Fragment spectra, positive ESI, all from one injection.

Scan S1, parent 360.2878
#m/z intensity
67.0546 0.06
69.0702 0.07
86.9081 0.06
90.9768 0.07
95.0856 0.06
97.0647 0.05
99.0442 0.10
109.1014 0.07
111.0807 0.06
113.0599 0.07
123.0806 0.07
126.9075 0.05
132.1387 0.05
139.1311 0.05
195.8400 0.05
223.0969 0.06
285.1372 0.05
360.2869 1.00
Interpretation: Best ion formula, uncertain: C21H39NNaO2+. This ion alone may not settle the call. (p = 0.87). RT = 5.0 min.
Annotated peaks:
- 360.2869 = C21H39NNaO2+ (precursor)
- 132.1387 = C7H18NO+
- 123.0806 = C8H11O+
- 113.0599 = C6H9O2+
- 111.0807 = C7H11O+
- 109.1014 = C8H13+
- 99.0442 = C5H7O2+
- 97.0647 = C6H9O+
- 95.0856 = C7H11+
- 69.0702 = C5H9+
- 67.0546 = C5H7+

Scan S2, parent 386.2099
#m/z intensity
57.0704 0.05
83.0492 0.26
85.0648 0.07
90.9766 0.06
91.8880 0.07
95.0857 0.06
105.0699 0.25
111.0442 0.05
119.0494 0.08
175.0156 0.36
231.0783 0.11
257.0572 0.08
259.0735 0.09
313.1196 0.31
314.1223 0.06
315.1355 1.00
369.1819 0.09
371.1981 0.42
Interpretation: Low-mass fragments fit 111.0442 C6H7O2+, 105.0699 C8H9+, 95.0857 C7H11+, 85.0648 C5H9O+, 83.0492 C5H7O+. Formula candidates: C19H33NO5P+, score 0.11. RT = 5.2 min

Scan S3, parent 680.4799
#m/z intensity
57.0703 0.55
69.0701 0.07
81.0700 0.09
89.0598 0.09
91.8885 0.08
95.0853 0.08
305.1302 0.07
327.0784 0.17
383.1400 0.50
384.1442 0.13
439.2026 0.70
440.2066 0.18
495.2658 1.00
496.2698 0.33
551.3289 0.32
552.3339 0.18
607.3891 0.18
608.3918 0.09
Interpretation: Tentatively Tris(2,4-di-tert-butylphenyl)phosphate, CC(C)(C)c1ccc(OP(=O)(Oc2ccc(C(C)(C)C)cc2C(C)(C)C)Oc2ccc(C(C)(C)C)cc2C(C)(C)C)c(C(C)(C)C)c1 (C42H63O4P, [M+NH4]+). Likely class: Organic phosphoric acids and derivatives. (p = 0.59). RT = 7.4 min.
Annotated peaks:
- 551.3289 = C34H48O4P+
- 495.2658 = C30H40O4P+
- 439.2026 = C26H32O4P+
- 383.1400 = C22H24O4P+
- 327.0784 = C18H16O4P+
- 305.1302 = C17H22O3P+
- 95.0853 = C7H11+
- 81.0700 = C6H9+
- 69.0701 = C5H9+
- 57.0703 = C4H9+
Possible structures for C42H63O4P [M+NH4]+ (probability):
- Tris(2,4-di-tert-butylphenyl)phosphate, CC(C)(C)c1ccc(OP(=O)(Oc2ccc(C(C)(C)C)cc2C(C)(C)C)Oc2ccc(C(C)(C)C)cc2C(C)(C)C)c(C(C)(C)C)c1 (59%)
- tris(3,5-ditert-butylphenyl) phosphate, CC(C)(C)c1cc(OP(=O)(Oc2cc(C(C)(C)C)cc(C(C)(C)C)c2)Oc2cc(C(C)(C)C)cc(C(C)(C)C)c2)cc(C(C)(C)C)c1 (6%)
- not listed (35%)

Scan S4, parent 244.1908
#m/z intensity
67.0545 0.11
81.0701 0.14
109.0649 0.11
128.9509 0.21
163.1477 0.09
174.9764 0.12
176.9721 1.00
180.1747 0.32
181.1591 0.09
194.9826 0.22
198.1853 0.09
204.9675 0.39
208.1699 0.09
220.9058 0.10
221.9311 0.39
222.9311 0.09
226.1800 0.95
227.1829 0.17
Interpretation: Composition C13H26NO3+; not identified further. Much of the strong signal is not assigned to this ion. RT = 8.5 min

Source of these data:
Organism or sample type: Homo sapiens
Mass spectrometer: Q Exactive
Material: stool
Clinical group: schizophrenia
Method: positive mode, Q Exactive
Data set: Schizophrenia and aging study
